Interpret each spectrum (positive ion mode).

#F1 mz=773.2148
303.0497 100 C15H11O7+
304.0525 17
465.1023 29 C21H21O12+
466.1065 8
Assignment: Tentatively CC1OC(OCC2OC(Oc3cc(O)c4c(=O)c(OC5OC(CO)C(O)C(O)C5O)c(-c5ccc(O)c(O)c5)oc4c3)C(O)C(O)C2O)C(O)C(O)C1O or a related isomer (C33H40O21, [M+H]+). Likely class: Flavonoids. It comes off at 3.1 min.

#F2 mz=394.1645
116.0162 41 C4H6NOS+
127.0583 12 C7H11S+
129.0668 6
130.0502 8 C5H8NO3+
144.0105 30 C5H6NO2S+
145.0683 22 C7H13OS+
162.0214 100 C5H8NO3S+
163.0259 7
164.0151 5
248.0947 21 C10H18NO4S+ loss of C5H10N2O3
250.0894 6 C13H16NO2S+ loss of C2H12N2O5
319.1313 18 C13H23N2O5S+ loss of C2H5NO2
Assignment: Tentatively CCCC(O)CSCC(NC(=O)CCC(N)C(=O)O)C(=O)NCC(=O)O or a related isomer (C15H27N3O7S, [M+H]+). Likely class: Carboxylic acids and derivatives. It comes off at 1.0 min.
Ranked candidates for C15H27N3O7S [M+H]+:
  NC(CCC(=O)NC(CSCCCCCO)C(=O)NCC(=O)O)C(=O)O 0.09
  CC(C)(CCO)SCC(NC(=O)CCC(N)C(=O)O)C(=O)NCC(=O)O 0.09
  CCCC(O)CSCC(NC(=O)CCC(N)C(=O)O)C(=O)NCC(=O)O 0.05
  other 0.77

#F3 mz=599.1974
107.0494 100 C7H7O+ hydroxybenzyl
235.0592 30 C12H11O5+
259.0604 37 C14H11O5+
277.0715 27 C14H13O6+
301.0699 38 C16H13O6+
329.1016 43 C18H17O6+
341.1021 45 C19H17O6+
353.1007 57
365.1031 42
383.1122 58
395.1118 82
396.1168 27
407.1115 57
419.1132 47 C24H19O7+ loss of C3H16O8
431.1307 46
449.1242 36 C25H21O8+ loss of C2H14O7
479.1332 27 C26H23O9+ loss of CH12O6
497.1447 30 C26H25O10+ loss of CH10O5
Assignment: [M+H]+ of C27H34O15, probably Phloretin + C-Hex, C-Hex, O=C(CCc1ccc(O)cc1)c1c(O)c(C2OC(CO)C(O)C(O)C2O)c(O)c(C2OC(CO)C(O)C(O)C2O)c1O. Likely class: Linear 1,3-diarylpropanoids. It comes off at 3.8 min.
Ranked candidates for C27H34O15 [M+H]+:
  Phloretin + C-Hex, C-Hex, O=C(CCc1ccc(O)cc1)c1c(O)c(C2OC(CO)C(O)C(O)C2O)c(O)c(C2OC(CO)C(O)C(O)C2O)c1O 0.76
  O=C(CCc1cc(C2OC(CO)C(O)C(O)C2O)c(O)c(C2OC(CO)C(O)C(O)C2O)c1)c1c(O)cc(O)cc1O 0.04
  other 0.20

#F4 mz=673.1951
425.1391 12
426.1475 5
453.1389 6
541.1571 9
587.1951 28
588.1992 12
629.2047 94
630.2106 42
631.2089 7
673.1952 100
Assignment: Losses from the precursor: CO2 to 629.2047, C3H2O3 to 587.1951. Formula: undetermined. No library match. It comes off at 3.3 min.

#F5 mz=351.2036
119.0492 4 C8H7O+
147.0426 16 C7H5N3O+•
175.0382 50 C10H7O3+ loss of C7H20N4O
176.0398 6
207.0640 100 C11H11O4+ loss of C6H16N4
208.0664 11
278.1407 6
351.2021 6 precursor
Assignment: C17H27N4O4+; most likely C17H26N4O4 as [M+H]+. No structure assigned. Likely class: Cinnamic acids and derivatives. It comes off at 3.4 min.
Ranked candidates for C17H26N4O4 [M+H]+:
  CNC(=N)NCCCCNC(=O)C=Cc1cc(OC)c(O)c(OC)c1 (in silico) 0.11
  other 0.89

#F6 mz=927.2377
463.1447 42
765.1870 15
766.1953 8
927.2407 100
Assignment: C38H48NaO25+; most likely C38H48O25 as [M+Na]+. No structure assigned. Likely class: Flavonoids. It comes off at 3.0 min.

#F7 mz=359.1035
88.0222 6 C3H6NS+
124.0774 10
125.0718 5
132.0465 38
142.0872 11
159.0587 13 C6H11N2OS+
184.0959 17 C9H14NO3+ loss of C2H10NO4PS
243.1154 10
261.1260 100 C11H21N2O3S+ loss of H3PO4
262.1274 6
263.1254 5
Assignment: [M+H]+ of C11H23N2O7PS, probably Phosphopantetheine, CC(C)(COP(=O)(O)O)C(O)C(=O)NCCC(=O)NCCS. Likely class: Organic phosphoric acids and derivatives. It comes off at 0.5 min.
Ranked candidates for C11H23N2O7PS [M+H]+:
  Phosphopantetheine, CC(C)(COP(=O)(O)O)C(O)C(=O)NCCC(=O)NCCS 0.81
  other 0.19

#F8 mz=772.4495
255.2099 16 C19H27+
256.2171 4
257.2250 5 C19H29+
273.2180 4
303.0477 4
435.2766 18
436.2802 8
545.3496 3 C25H53O12+
575.3602 6
592.3862 85 C33H54NO8+ loss of C6H12O6
593.3880 40
594.3975 12 C33H56NO8+ loss of C6H10O6
610.3963 11 C33H56NO9+ loss of C6H10O5
611.4029 5
754.4379 54 C39H64NO13+ loss of H2O
755.4441 26
756.4518 8
772.4485 100 precursor
Assignment: C39H66NO14+; most likely C39H65NO14 as [M+H]+. No structure assigned. Likely class: Steroids and steroid derivatives. It comes off at 3.6 min.

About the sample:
Source given for the study: food metagenome
MS platform: maXis
Preparation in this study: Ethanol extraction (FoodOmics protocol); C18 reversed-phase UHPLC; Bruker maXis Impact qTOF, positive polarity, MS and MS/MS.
This injection: extract: ethanol; method: C18 reversed-phase UHPLC, maXis Impact, positive mode; material: tomato
Title: Sytem wide MS class 2018 FoodOmics - Full
